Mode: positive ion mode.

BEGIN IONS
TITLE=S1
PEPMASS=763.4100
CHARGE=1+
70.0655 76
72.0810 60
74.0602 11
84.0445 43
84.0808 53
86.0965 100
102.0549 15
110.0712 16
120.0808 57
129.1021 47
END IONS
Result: Low-mass fragments fit 120.0808 C8H10N+, 110.0712 C5H8N3+, 102.0549 C4H8NO2+, 86.0965 C5H12N+, 84.0808 C5H10N+, 84.0445 C4H6NO+, 74.0602 C3H8NO+, 72.0810 C4H10N+, 70.0655 C4H8N+. Commonly read as 120.0808 (phenylalanine immonium), 110.0712 (histidine immonium), 86.0965 (leucine or isoleucine immonium), though other structures fit. Eluted at 4.3 min.

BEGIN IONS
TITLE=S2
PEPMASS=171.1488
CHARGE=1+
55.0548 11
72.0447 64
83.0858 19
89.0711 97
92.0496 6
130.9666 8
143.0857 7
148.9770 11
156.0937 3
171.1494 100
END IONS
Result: Likely formula C9H18N2O ([M+H]+, ion C9H19N2O+). (p = 0.89). Eluted at 4.3 min.
Assigned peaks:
  171.1494 = C9H19N2O+ (precursor)
  92.0496 = C6H6N+
  89.0711 = C3H9N2O+
  83.0858 = C6H11+
  72.0447 = C3H6NO+
  55.0548 = C4H7+
Possible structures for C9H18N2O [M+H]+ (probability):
  3-Cyclohexyl-1,1-dimethylurea, CN(C)C(=O)NC1CCCCC1 0.28
  something else 0.72

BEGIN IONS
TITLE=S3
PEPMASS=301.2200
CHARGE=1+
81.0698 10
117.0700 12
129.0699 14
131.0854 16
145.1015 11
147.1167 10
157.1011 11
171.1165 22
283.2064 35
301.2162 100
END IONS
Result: Low-mass fragments fit 81.0698 C6H9+. Eluted at 4.3 min.

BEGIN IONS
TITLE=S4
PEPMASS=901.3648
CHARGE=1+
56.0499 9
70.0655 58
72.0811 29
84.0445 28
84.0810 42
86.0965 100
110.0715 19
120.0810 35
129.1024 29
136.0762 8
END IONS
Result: Best ion formula, uncertain: C48H54N4NaO12+. Another ion of the same compound would help confirm this. (p = 0.74). Eluted at 4.4 min.
Assigned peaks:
  136.0762 = C8H10NO+
  120.0810 = C8H10N+
  110.0715 = C5H8N3+
  86.0965 = C5H12N+
  84.0810 = C5H10N+
  84.0445 = C4H6NO+
  72.0811 = C4H10N+
  70.0655 = C4H8N+
  56.0499 = C3H6N+

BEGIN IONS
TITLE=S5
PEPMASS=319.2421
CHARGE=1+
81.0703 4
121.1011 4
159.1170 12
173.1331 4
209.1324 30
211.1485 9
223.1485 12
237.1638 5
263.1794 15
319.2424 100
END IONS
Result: Best ion formula, uncertain: C24H31+. This scan alone may not settle the call. (p = 0.74). Eluted at 4.4 min.
Assigned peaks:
  319.2424 = C24H31+ (precursor)
  263.1794 = C20H23+
  237.1638 = C18H21+
  223.1485 = C17H19+
  211.1485 = C16H19+
  209.1324 = C16H17+
  173.1331 = C13H17+
  159.1170 = C12H15+
  121.1011 = C9H13+
  81.0703 = C6H9+

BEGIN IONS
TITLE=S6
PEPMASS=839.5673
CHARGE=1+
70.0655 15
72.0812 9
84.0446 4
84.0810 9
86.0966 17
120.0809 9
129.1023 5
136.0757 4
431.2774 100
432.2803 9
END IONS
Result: Low-mass fragments fit 120.0809 C8H10N+, 86.0966 C5H12N+, 84.0810 C5H10N+, 72.0812 C4H10N+, 70.0655 C4H8N+. Commonly read as 86.0966 (leucine or isoleucine immonium), though other structures fit. Eluted at 4.4 min.

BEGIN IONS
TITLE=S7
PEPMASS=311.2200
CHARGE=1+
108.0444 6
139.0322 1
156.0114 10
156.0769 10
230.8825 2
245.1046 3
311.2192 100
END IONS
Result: Low-mass fragments fit 156.0769 C6H10N3O2+, 108.0444 C6H6NO+. Eluted at 4.4 min.

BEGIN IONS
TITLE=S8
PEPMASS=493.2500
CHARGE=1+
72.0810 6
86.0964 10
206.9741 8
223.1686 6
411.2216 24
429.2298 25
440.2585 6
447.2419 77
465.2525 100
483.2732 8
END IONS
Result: Tentative formulas, best first: C32H33N2O3+, score 0.42. Low-mass fragments fit 86.0964 C5H12N+, 72.0810 C4H10N+. Eluted at 4.4 min.

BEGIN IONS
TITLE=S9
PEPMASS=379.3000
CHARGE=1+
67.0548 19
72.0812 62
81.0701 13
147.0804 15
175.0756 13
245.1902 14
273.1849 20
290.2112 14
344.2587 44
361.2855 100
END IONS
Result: Low-mass fragments fit 81.0701 C6H9+, 72.0812 C4H10N+, 67.0548 C5H7+. Eluted at 4.4 min.

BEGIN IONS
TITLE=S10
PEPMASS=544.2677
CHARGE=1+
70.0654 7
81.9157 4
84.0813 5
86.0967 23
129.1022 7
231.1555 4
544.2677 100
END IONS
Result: Best ion formula, uncertain: C28H43KNO7+. Another ion of the same compound would help confirm this. (p = 0.71). Eluted at 4.5 min.
Assigned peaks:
  544.2677 = C28H43KNO7+ (precursor)
  86.0967 = C5H12N+
  84.0813 = C5H10N+
  70.0654 = C4H8N+

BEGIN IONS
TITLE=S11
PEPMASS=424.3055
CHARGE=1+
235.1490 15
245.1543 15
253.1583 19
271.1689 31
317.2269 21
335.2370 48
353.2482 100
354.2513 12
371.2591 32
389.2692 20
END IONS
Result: [M+NH4]+ of C24H38O5; best candidate, uncertain: 7-Ketodeoxycholic acid, CC(CCC(=O)O)C1CCC2C3C(=O)CC4CC(O)CCC4(C)C3CC(O)C12C. Class: Steroids and steroid derivatives. (p = 0.66). Eluted at 4.5 min.
Assigned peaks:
  389.2692 = C24H37O4+
  371.2591 = C24H35O3+
  353.2482 = C24H33O2+
  335.2370 = C24H31O+
Possible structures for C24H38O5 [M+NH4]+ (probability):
  7-Ketodeoxycholic acid, CC(CCC(=O)O)C1CCC2C3C(=O)CC4CC(O)CCC4(C)C3CC(O)C12C 0.66
  something else 0.34

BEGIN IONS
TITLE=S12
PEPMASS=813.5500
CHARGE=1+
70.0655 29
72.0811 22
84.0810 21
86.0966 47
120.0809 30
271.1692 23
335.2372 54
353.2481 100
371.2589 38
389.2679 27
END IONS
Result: Low-mass fragments fit 120.0809 C8H10N+, 86.0966 C5H12N+, 84.0810 C5H10N+, 72.0811 C4H10N+, 70.0655 C4H8N+. Commonly read as 120.0809 (phenylalanine immonium), 86.0966 (leucine or isoleucine immonium), 84.0810 (lysine or pipecolate immonium), though other structures fit. Eluted at 4.5 min.

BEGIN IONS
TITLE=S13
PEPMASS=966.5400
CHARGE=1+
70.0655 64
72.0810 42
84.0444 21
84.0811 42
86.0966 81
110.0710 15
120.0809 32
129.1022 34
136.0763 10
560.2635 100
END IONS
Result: Low-mass fragments fit 136.0763 C8H10NO+, 120.0809 C8H10N+, 110.0710 C5H8N3+, 86.0966 C5H12N+, 84.0811 C5H10N+, 84.0444 C4H6NO+, 72.0810 C4H10N+, 70.0655 C4H8N+. Commonly read as 120.0809 (phenylalanine immonium), 110.0710 (histidine immonium), 86.0966 (leucine or isoleucine immonium), though other structures fit. Eluted at 4.5 min.

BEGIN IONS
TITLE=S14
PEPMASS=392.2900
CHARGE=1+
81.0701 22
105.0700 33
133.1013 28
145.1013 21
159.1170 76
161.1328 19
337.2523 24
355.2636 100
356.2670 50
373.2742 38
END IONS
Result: Low-mass fragments fit 161.1328 C12H17+, 159.1170 C12H15+, 145.1013 C11H13+, 133.1013 C10H13+, 105.0700 C8H9+, 81.0701 C6H9+. Eluted at 4.5 min.

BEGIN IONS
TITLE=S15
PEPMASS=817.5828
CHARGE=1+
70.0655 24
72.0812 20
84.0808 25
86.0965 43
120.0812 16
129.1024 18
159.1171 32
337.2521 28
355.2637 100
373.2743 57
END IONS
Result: Low-mass fragments fit 159.1171 C12H15+, 120.0812 C8H10N+, 86.0965 C5H12N+, 84.0808 C5H10N+, 72.0812 C4H10N+, 70.0655 C4H8N+. Commonly read as 120.0812 (phenylalanine immonium), 86.0965 (leucine or isoleucine immonium), 84.0808 (lysine or pipecolate immonium), though other structures fit. Eluted at 4.6 min.

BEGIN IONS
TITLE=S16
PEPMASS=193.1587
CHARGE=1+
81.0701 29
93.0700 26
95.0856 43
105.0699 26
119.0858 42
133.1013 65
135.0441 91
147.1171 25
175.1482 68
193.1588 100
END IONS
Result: Ion formula C13H21O+; adduct and structure open. Possibly formed in the source. (p = 1.00). Eluted at 4.6 min.
Assigned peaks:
  193.1588 = C13H21O+ (precursor)
  175.1482 = C13H19+
  147.1171 = C11H15+
  133.1013 = C10H13+
  119.0858 = C9H11+
  105.0699 = C8H9+
  95.0856 = C7H11+
  93.0700 = C7H9+
  81.0701 = C6H9+

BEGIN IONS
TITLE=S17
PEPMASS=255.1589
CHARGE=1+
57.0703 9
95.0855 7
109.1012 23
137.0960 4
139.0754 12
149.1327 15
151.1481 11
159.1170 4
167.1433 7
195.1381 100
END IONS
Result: Likely formula C14H22O4 ([M+H]+, ion C14H23O4+). (p = 0.90). Eluted at 4.6 min.
Assigned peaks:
  195.1381 = C12H19O2+
  167.1433 = C11H19O+
  151.1481 = C11H19+
  149.1327 = C11H17+
  139.0754 = C8H11O2+
  137.0960 = C9H13O+
  109.1012 = C8H13+
  95.0855 = C7H11+
  57.0703 = C4H9+

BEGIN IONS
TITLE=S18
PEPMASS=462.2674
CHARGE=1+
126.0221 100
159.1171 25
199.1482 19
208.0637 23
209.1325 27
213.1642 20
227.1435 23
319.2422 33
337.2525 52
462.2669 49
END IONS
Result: Best ion formula, uncertain: C26H40NO4S+. (p = 0.64). Eluted at 4.7 min.
Assigned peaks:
  462.2669 = C26H40NO4S+ (precursor)
  337.2525 = C24H33O+
  319.2422 = C24H31+
  227.1435 = C16H19O+
  213.1642 = C16H21+
  209.1325 = C16H17+
  208.0637 = C7H14NO4S+
  199.1482 = C15H19+
  159.1171 = C12H15+
  126.0221 = C2H8NO3S+

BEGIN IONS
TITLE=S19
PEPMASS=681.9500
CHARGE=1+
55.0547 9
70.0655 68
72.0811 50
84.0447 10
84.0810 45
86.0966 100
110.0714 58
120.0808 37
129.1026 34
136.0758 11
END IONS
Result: Low-mass fragments fit 136.0758 C8H10NO+, 120.0808 C8H10N+, 110.0714 C5H8N3+, 86.0966 C5H12N+, 84.0810 C5H10N+, 84.0447 C4H6NO+, 72.0811 C4H10N+, 70.0655 C4H8N+, 55.0547 C4H7+. Commonly read as 120.0808 (phenylalanine immonium), 110.0714 (histidine immonium), 86.0966 (leucine or isoleucine immonium), though other structures fit. Eluted at 4.7 min.

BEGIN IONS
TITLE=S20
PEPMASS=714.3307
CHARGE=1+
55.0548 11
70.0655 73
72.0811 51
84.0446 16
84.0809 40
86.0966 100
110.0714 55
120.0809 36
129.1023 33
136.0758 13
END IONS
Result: Low-mass fragments fit 136.0758 C8H10NO+, 120.0809 C8H10N+, 110.0714 C5H8N3+, 86.0966 C5H12N+, 84.0809 C5H10N+, 84.0446 C4H6NO+, 72.0811 C4H10N+, 70.0655 C4H8N+, 55.0548 C4H7+. Commonly read as 120.0809 (phenylalanine immonium), 110.0714 (histidine immonium), 86.0966 (leucine or isoleucine immonium), though other structures fit. Eluted at 4.8 min.

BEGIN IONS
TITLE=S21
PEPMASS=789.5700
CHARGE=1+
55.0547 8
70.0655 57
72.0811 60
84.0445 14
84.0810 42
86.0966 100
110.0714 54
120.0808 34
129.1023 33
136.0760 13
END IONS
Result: Low-mass fragments fit 136.0760 C8H10NO+, 120.0808 C8H10N+, 110.0714 C5H8N3+, 86.0966 C5H12N+, 84.0810 C5H10N+, 84.0445 C4H6NO+, 72.0811 C4H10N+, 70.0655 C4H8N+, 55.0547 C4H7+. Commonly read as 120.0808 (phenylalanine immonium), 110.0714 (histidine immonium), 86.0966 (leucine or isoleucine immonium), though other structures fit. Eluted at 4.8 min.

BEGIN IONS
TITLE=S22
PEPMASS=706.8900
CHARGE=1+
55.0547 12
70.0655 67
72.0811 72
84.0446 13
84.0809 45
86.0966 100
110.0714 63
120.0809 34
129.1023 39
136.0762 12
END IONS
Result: Low-mass fragments fit 136.0762 C8H10NO+, 120.0809 C8H10N+, 110.0714 C5H8N3+, 86.0966 C5H12N+, 84.0809 C5H10N+, 84.0446 C4H6NO+, 72.0811 C4H10N+, 70.0655 C4H8N+, 55.0547 C4H7+. Commonly read as 120.0809 (phenylalanine immonium), 110.0714 (histidine immonium), 86.0966 (leucine or isoleucine immonium), though other structures fit. Eluted at 4.8 min.

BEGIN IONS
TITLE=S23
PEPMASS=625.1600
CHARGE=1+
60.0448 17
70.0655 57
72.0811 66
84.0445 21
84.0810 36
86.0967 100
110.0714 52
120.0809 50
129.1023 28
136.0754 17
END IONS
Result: Low-mass fragments fit 120.0809 C8H10N+, 110.0714 C5H8N3+, 86.0967 C5H12N+, 84.0810 C5H10N+, 84.0445 C4H6NO+, 72.0811 C4H10N+, 70.0655 C4H8N+, 60.0448 C2H6NO+. Commonly read as 120.0809 (phenylalanine immonium), 110.0714 (histidine immonium), 86.0967 (leucine or isoleucine immonium), though other structures fit. Eluted at 4.8 min.

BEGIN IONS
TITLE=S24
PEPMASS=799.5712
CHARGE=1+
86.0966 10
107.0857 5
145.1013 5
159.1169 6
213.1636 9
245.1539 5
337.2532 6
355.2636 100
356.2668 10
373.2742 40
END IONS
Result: Best ion formula, uncertain: C48H79O9+. Another ion of the same compound would help confirm this. (p = 0.85). Eluted at 4.8 min.
Assigned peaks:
  373.2742 = C24H37O3+
  355.2636 = C24H35O2+
  337.2532 = C24H33O+
  245.1539 = C16H21O2+
  213.1636 = C16H21+
  159.1169 = C12H15+
  145.1013 = C11H13+
  107.0857 = C8H11+

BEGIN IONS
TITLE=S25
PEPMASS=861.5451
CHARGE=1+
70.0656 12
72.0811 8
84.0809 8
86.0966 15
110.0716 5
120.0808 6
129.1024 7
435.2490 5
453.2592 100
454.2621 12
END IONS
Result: Low-mass fragments fit 120.0808 C8H10N+, 86.0966 C5H12N+, 84.0809 C5H10N+, 72.0811 C4H10N+, 70.0656 C4H8N+. Commonly read as 86.0966 (leucine or isoleucine immonium), though other structures fit. Eluted at 4.8 min.

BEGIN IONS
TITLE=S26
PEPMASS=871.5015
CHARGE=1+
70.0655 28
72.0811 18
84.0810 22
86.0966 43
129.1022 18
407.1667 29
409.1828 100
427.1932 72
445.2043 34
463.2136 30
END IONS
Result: Low-mass fragments fit 86.0966 C5H12N+, 84.0810 C5H10N+, 72.0811 C4H10N+, 70.0655 C4H8N+. Commonly read as 86.0966 (leucine or isoleucine immonium), 84.0810 (lysine or pipecolate immonium), 70.0655 (proline immonium), though other structures fit. Eluted at 4.8 min.

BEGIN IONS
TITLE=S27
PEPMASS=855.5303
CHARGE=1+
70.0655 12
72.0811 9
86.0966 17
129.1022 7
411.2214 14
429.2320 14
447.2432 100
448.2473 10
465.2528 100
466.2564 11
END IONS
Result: Low-mass fragments fit 86.0966 C5H12N+, 72.0811 C4H10N+, 70.0655 C4H8N+. Commonly read as 86.0966 (leucine or isoleucine immonium), though other structures fit. Eluted at 4.8 min.

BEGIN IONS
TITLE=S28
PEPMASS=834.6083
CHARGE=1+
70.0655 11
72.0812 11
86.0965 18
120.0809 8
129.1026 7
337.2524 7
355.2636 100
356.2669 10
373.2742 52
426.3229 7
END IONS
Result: Likely cholic acid, CC(CCC(=O)O)C1CCC2C3C(O)CC4CC(O)CCC4(C)C3CC(O)C12C or a close isomer (C24H40O5, [2M+NH4]+). Class: Steroids and steroid derivatives. Another ion of the same compound would help confirm this. (p = 0.85). Eluted at 4.8 min.
Assigned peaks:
  426.3229 = C24H44NO5+
  373.2742 = C24H37O3+
  355.2636 = C24H35O2+
  337.2524 = C24H33O+
  120.0809 = C8H10N+
  86.0965 = C5H12N+
  72.0812 = C4H10N+
  70.0655 = C4H8N+

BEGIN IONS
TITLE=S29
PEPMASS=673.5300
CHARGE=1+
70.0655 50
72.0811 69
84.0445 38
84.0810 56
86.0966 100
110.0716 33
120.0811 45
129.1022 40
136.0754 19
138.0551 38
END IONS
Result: Tentative formulas, best first: C44H69N2O3+, score 0.24. Low-mass fragments fit 138.0551 C7H8NO2+, 120.0811 C8H10N+, 110.0716 C5H8N3+, 86.0966 C5H12N+, 84.0810 C5H10N+, 84.0445 C4H6NO+, 72.0811 C4H10N+, 70.0655 C4H8N+. Commonly read as 120.0811 (phenylalanine immonium), 110.0716 (histidine immonium), 86.0966 (leucine or isoleucine immonium), though other structures fit. Eluted at 5.0 min.

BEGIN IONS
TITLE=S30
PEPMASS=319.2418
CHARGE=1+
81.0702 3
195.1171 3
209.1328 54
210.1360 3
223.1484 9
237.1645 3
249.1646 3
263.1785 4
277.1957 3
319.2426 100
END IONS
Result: Best ion formula, uncertain: C24H31+. This scan alone may not settle the call. (p = 0.74). Eluted at 5.0 min.
Assigned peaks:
  319.2426 = C24H31+ (precursor)
  277.1957 = C21H25+
  263.1785 = C20H23+
  249.1646 = C19H21+
  237.1645 = C18H21+
  223.1484 = C17H19+
  209.1328 = C16H17+
  195.1171 = C15H15+
  81.0702 = C6H9+

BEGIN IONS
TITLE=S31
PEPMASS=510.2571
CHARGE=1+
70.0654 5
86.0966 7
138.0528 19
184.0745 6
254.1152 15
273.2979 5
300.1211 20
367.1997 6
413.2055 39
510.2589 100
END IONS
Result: Likely formula C26H37N3O6 ([M+Na]+, ion C26H37N3NaO6+). (p = 0.77). Eluted at 5.1 min.
Assigned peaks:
  510.2589 = C26H37N3NaO6+ (precursor)
  413.2055 = C21H30N2NaO5+
  367.1997 = C20H28N2NaO3+
  300.1211 = C15H19NNaO4+
  254.1152 = C14H17NNaO2+
  138.0528 = C5H9NNaO2+
  86.0966 = C5H12N+
  70.0654 = C4H8N+

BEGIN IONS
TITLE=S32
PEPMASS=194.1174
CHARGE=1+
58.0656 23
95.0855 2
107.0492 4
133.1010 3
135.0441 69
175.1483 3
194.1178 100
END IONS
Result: [M]+ of C11H16NO2; best candidate, uncertain: (4-carboxyphenyl)methyl-trimethylazanium, C[N+](C)(C)Cc1ccc(C(=O)O)cc1. (p = 0.57). Eluted at 5.1 min.
Assigned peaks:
  194.1178 = C11H16NO2+ (precursor)
  135.0441 = C8H7O2+
  133.1010 = C10H13+
  107.0492 = C7H7O+
  58.0656 = C3H8N+
Possible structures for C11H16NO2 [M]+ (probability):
  (4-carboxyphenyl)methyl-trimethylazanium, C[N+](C)(C)Cc1ccc(C(=O)O)cc1 0.57
  (3-carboxyphenyl)methyl-trimethylazanium, C[N+](C)(C)Cc1cccc(C(=O)O)c1 0.06
  something else 0.37

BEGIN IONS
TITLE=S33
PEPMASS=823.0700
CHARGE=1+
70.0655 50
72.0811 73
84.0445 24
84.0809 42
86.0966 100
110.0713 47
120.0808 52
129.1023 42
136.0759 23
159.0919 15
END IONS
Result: Low-mass fragments fit 159.0919 C10H11N2+, 136.0759 C8H10NO+, 120.0808 C8H10N+, 110.0713 C5H8N3+, 86.0966 C5H12N+, 84.0809 C5H10N+, 84.0445 C4H6NO+, 72.0811 C4H10N+, 70.0655 C4H8N+. Commonly read as 136.0759 (tyrosine immonium), 120.0808 (phenylalanine immonium), 110.0713 (histidine immonium), though other structures fit. Eluted at 5.2 min.

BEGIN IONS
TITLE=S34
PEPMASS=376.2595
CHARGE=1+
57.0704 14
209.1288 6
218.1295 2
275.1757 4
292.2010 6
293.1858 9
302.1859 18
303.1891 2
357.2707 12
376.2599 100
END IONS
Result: [M+H]+ of C21H33N3O3; best candidate, uncertain: CC(C)(C)C(=O)Nc1cc(NC(=O)C(C)(C)C)cc(NC(=O)C(C)(C)C)c1. (p = 0.65). Eluted at 5.2 min.
Assigned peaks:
  376.2599 = C21H34N3O3+ (precursor)
  302.1859 = C17H24N3O2+
  293.1858 = C16H25N2O3+
  292.2010 = C16H26N3O2+
  275.1757 = C16H23N2O2+
  218.1295 = C12H16N3O+
  209.1288 = C11H17N2O2+
  57.0704 = C4H9+
Possible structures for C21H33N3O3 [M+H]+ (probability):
  CC(C)(C)C(=O)Nc1cc(NC(=O)C(C)(C)C)cc(NC(=O)C(C)(C)C)c1 0.65
  something else 0.35

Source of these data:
Sample origin: Mus musculus
Instrument: Q Exactive
Study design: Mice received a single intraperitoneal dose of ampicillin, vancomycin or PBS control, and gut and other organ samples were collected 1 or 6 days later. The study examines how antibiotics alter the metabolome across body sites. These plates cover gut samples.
Material: jejunum
Extract: methanol-water (1:1)
Method: reverse phase C18, positive ESI, Q Exactive
Data set: ABX 3D Mouse Plates 1-16
Keywords: 3DMouse
Repository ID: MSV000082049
